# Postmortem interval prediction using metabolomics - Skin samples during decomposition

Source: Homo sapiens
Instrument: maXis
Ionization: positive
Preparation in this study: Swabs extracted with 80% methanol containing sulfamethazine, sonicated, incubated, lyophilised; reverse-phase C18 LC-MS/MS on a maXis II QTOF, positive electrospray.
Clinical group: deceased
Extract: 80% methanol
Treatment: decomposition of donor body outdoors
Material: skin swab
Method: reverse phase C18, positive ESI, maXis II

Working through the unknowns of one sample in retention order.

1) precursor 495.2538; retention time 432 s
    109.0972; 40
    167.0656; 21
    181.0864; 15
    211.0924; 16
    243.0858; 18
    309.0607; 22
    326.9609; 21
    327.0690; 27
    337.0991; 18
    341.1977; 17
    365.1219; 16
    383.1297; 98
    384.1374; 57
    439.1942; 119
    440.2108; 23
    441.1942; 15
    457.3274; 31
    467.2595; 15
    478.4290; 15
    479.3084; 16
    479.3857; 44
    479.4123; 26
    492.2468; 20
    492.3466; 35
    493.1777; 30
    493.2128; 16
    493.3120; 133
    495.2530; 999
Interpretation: Mass differences fit CO to 467.2595, C4H8 to 439.1942. No formula scored well. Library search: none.

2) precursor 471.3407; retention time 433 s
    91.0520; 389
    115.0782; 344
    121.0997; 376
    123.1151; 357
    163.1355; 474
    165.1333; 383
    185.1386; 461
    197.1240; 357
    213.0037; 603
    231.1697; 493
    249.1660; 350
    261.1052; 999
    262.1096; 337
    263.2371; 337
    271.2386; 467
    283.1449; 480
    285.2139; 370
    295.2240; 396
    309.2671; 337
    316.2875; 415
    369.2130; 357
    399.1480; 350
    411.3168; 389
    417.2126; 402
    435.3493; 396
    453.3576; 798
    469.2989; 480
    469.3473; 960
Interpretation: Best ion formula, uncertain: C30H47O4+. A better scan would help confirm this.

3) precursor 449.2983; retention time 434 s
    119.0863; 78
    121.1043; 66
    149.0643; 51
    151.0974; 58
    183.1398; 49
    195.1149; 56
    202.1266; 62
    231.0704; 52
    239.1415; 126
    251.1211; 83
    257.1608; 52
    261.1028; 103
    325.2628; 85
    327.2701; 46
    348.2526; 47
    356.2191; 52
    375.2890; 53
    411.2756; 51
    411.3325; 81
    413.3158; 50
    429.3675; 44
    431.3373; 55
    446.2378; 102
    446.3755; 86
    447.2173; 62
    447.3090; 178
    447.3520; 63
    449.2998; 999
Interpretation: Best ion formula, uncertain: C28H42NaO3+. Another ion of the same compound would help confirm this.

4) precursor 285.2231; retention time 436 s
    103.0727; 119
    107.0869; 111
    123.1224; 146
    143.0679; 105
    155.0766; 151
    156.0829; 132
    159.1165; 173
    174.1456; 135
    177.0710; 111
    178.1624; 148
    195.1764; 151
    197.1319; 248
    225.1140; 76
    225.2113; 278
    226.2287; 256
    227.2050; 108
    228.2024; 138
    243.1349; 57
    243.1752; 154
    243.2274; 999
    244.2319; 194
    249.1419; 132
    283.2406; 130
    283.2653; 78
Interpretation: Mass differences fit C3H6 to 243.1752. By mass alone: 107.0869 C8H11+. No formula scored well. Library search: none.

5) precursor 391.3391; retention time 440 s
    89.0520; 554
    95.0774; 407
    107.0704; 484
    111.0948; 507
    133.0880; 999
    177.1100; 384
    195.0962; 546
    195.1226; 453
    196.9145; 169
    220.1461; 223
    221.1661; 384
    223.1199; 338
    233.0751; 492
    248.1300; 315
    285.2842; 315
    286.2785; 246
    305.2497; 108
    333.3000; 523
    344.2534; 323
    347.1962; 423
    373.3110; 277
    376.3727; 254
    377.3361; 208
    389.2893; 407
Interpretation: Best ion formula, uncertain: C22H47O5+. A better scan would help confirm this. Much of the strong signal is not assigned to this ion.

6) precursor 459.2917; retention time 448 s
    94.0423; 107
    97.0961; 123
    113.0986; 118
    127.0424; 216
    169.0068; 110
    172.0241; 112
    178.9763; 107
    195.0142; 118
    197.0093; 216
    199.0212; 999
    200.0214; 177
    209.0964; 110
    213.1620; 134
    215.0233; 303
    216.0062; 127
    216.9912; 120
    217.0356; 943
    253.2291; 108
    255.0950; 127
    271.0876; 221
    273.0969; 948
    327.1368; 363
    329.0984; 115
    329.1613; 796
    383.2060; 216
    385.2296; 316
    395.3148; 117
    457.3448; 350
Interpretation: Best ion formula, uncertain: C24H43O8+. A better scan would help confirm this. Much of the strong signal is not assigned to this ion.

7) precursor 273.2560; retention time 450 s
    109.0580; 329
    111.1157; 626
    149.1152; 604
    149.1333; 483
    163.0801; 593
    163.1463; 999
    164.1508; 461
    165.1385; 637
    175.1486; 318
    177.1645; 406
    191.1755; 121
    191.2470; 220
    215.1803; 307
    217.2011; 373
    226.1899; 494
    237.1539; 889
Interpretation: By mass alone: 149.1333 C11H17+, 111.1157 C8H15+. No formula scored well. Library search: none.

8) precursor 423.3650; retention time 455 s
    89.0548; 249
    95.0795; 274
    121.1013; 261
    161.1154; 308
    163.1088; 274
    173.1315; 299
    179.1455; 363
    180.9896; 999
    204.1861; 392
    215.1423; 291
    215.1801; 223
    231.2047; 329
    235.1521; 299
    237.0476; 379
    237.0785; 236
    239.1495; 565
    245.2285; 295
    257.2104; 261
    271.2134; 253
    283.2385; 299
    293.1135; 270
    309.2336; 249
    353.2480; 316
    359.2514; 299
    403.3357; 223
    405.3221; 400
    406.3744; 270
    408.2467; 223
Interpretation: No formula scored well. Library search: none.

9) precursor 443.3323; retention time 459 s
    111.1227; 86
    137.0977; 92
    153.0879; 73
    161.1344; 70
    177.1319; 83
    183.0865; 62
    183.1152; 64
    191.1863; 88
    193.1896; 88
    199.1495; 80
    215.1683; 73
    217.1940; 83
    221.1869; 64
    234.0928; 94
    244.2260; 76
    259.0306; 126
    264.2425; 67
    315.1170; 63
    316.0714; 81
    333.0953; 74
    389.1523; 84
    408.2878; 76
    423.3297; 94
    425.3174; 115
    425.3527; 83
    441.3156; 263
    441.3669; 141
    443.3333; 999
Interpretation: Mass differences fit HF to 423.3297. By mass alone: 137.0977 C9H13O+. No formula scored well. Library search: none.

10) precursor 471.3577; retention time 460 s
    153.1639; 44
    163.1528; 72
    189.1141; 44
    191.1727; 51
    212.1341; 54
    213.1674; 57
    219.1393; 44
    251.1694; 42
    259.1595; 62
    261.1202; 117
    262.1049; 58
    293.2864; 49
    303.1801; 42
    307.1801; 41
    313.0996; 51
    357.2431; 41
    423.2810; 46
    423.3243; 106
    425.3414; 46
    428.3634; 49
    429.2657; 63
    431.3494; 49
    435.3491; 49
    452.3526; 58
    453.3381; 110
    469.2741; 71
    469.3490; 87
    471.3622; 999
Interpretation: Best ion formula, uncertain: C29H47N2O3+. Another ion of the same compound would help confirm this.

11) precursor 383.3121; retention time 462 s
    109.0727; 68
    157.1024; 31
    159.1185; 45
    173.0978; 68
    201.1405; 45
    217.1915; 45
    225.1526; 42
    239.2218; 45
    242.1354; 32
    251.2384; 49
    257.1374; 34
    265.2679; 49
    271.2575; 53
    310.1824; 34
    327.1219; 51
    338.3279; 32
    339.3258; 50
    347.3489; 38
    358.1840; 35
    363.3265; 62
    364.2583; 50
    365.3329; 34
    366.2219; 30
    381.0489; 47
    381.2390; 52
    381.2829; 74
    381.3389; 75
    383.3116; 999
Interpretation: Mass differences fit CO2 to 339.3258. No formula scored well. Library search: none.

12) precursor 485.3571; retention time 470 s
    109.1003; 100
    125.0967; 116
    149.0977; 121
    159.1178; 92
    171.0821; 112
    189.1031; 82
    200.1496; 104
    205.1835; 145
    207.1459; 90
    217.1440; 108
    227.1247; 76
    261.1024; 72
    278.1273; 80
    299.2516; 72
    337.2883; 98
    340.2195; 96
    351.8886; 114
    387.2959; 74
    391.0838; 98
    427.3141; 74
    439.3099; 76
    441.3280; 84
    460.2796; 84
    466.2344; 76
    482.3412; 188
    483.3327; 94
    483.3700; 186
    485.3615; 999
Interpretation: Best ion formula, uncertain: C29H50NaO4+. Another ion of the same compound would help confirm this.

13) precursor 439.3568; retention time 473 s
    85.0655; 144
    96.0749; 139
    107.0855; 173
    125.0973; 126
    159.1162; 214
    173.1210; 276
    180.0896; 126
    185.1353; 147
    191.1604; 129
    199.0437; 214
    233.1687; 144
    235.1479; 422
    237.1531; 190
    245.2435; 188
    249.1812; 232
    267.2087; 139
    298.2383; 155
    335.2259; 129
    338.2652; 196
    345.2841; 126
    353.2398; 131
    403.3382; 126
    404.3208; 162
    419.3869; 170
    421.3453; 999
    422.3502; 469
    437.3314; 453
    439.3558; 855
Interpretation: Best ion formula, uncertain: C30H47O2+.

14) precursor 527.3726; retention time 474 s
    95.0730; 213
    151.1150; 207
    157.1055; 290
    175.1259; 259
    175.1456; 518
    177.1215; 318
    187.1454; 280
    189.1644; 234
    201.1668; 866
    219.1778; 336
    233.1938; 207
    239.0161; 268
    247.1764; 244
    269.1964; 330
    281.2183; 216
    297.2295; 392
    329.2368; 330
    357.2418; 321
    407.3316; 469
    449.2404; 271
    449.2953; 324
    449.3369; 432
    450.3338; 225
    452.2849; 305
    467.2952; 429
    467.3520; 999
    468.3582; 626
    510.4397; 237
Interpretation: Best ion formula, uncertain: C33H51O5+. A better scan would help confirm this. Much of the strong signal is not assigned to this ion.

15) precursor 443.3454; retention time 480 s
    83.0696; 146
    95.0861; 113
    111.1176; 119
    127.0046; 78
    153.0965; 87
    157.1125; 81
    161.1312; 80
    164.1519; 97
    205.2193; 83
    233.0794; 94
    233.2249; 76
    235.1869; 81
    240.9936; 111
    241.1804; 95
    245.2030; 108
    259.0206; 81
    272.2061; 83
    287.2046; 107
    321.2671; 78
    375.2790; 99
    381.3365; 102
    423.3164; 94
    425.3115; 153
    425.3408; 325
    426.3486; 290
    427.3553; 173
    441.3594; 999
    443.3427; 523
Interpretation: By mass alone: 111.1176 C8H15+, 95.0861 C7H11+. No formula scored well. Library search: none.

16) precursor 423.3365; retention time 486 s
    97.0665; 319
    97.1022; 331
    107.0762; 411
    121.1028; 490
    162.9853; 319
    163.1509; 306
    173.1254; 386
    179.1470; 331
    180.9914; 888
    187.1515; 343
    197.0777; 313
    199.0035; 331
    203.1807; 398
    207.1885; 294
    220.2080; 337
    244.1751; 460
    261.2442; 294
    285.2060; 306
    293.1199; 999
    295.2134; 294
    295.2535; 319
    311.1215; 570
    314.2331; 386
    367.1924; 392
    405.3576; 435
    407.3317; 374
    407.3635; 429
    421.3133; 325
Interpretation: By mass alone: 121.1028 C9H13+, 97.1022 C7H13+, 97.0665 C6H9O+. No formula scored well. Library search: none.

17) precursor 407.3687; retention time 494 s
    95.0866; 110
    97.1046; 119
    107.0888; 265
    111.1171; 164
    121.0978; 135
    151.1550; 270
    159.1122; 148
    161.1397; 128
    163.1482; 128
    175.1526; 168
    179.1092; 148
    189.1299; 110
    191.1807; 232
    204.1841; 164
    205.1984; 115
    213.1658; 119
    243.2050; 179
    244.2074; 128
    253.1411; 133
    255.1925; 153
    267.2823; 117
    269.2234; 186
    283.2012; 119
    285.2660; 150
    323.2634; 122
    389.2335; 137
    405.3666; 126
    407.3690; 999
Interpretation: By mass alone: 161.1397 C6H17N4O+, 111.1171 C8H15+, 95.0866 C7H11+. No formula scored well. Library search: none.

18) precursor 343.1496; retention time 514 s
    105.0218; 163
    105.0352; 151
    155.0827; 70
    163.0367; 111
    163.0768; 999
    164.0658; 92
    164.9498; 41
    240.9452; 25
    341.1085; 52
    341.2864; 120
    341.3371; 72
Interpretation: Likely Di(propylene glycol) dibenzoate, CC(COCC(C)OC(=O)c1ccccc1)OC(=O)c1ccccc1 (C20H22O5, [M+H]+). A better scan would help confirm this. (p = 0.70).
Peak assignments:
m/z 105.0352 C7H5O+ benzoyl
m/z 163.0768 C10H11O2+ from *CC(C)OC(=O)c1ccccc1
Candidates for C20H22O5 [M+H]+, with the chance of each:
Di(propylene glycol) dibenzoate, CC(COCC(C)OC(=O)c1ccccc1)OC(=O)c1ccccc1, p=70%
3-(3-benzoyloxypropoxy)propyl benzoate, O=C(OCCCOCCCOC(=O)c1ccccc1)c1ccccc1, p=8%
2-(2-benzoyloxypropoxy)propyl benzoate, CC(COC(=O)c1ccccc1)OCC(C)OC(=O)c1ccccc1, p=5%
none of these, p=17%

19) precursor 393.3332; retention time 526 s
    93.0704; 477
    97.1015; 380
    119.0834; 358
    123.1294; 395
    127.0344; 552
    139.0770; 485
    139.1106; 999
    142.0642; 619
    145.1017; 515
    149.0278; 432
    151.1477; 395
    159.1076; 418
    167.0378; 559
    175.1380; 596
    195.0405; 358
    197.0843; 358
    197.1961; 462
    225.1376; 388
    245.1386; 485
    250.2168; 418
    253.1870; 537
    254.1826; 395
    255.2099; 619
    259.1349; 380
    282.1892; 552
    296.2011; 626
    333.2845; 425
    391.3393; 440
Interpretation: By mass alone: 145.1017 C11H13+, 97.1015 C7H13+, 93.0704 C7H9+. No formula scored well. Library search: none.
